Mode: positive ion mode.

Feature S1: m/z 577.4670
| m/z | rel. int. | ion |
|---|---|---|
| 55.0568 | 4 |  |
| 57.0701 | 3 |  |
| 67.0566 | 3 |  |
| 69.0706 | 8 | C5H9+ |
| 71.0880 | 3 |  |
| 81.0706 | 11 | C6H9+ |
| 83.0863 | 12 | C6H11+ |
| 85.1014 | 4 |  |
| 95.0865 | 12 | C7H11+ |
| 97.1009 | 21 | C7H13+ |
| 109.1021 | 12 | C8H13+ |
| 111.1170 | 15 | C8H15+ |
| 123.1171 | 12 | C9H15+ |
| 125.1309 | 10 |  |
| 137.1315 | 10 | C10H17+ |
| 139.1472 | 7 | C10H19+ |
| 151.1489 | 7 | C11H19+ |
| 153.1600 | 5 |  |
| 165.1624 | 4 |  |
| 277.2965 | 4 |  |
| 296.2975 | 15 |  |
| 305.3090 | 5 |  |
| 319.3428 | 4 |  |
| 349.3926 | 9 |  |
| 361.3788 | 29 |  |
| 379.3929 | 100 | C26H51O+ |
| 397.4060 | 16 | C26H53O2+ |
| 415.4090 | 34 |  |
Annotation?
[M+H]+ of C32H64O8; probably CC(O)CCCCCCCCCCCCCCCCCCCCCC(O)CCOC1OC(CO)C(O)C(O)C1O or a near isomer. Likely class: Fatty Acyls. Retention time: 8.9 min.
Chance of each structure for C32H64O8 [M+H]+: CC(O)CCCCCCCCCCCCCCCCCCCCCC(O)CCOC1OC(CO)C(O)C(O)C1O, p=42%; other, p=58%

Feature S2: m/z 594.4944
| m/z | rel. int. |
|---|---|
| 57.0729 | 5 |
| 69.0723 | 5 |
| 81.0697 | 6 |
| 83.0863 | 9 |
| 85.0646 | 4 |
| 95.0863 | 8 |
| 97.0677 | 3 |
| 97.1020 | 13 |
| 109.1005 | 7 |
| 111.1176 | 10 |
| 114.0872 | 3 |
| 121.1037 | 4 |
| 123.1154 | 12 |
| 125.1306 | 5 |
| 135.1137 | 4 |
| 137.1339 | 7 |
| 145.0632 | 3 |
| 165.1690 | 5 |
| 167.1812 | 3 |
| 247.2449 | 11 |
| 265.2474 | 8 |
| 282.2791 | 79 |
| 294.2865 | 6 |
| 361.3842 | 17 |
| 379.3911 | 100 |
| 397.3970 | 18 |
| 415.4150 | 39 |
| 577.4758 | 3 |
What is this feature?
Ion formula C32H68NO8+; adduct and structure open. Retention time: 8.9 min.

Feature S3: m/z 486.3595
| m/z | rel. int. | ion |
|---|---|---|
| 69.0698 | 2 |  |
| 119.0480 | 7 | C8H7O+ |
| 119.0556 | 3 |  |
| 123.0417 | 11 |  |
| 135.1188 | 2 |  |
| 147.0431 | 13 | C9H7O2+ |
| 150.0904 | 46 | C9H12NO+ |
| 165.0551 | 66 | C9H9O3+ |
| 196.0933 | 16 |  |
| 218.1473 | 20 |  |
| 218.1598 | 3 |  |
| 264.1580 | 100 | C15H22NO3+ |
| 372.2827 | 19 |  |
| 418.2939 | 6 | C25H40NO4+ loss of C5H8 |
| 418.3050 | 16 |  |
| 486.3569 | 38 | precursor |
Best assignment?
Tentatively Melearoride A, CCCCCC1CCC(C)CCCCC(=O)N(C)C(Cc2ccc(OCC=C(C)C)cc2)C(=O)O1 (C30H47NO4, [M+H]+). This scan alone may not settle the call. Retention time: 8.9 min.
Chance of each structure for C30H47NO4 [M+H]+: Melearoride A, CCCCCC1CCC(C)CCCCC(=O)N(C)C(Cc2ccc(OCC=C(C)C)cc2)C(=O)O1, p=69%; other, p=31%

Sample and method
Instrument: TripleTOF 5600
Sample: method: positive mode, TripleTOF 5600; run type: pooled QC
Project: Nitrogen deposition soil samples
Repository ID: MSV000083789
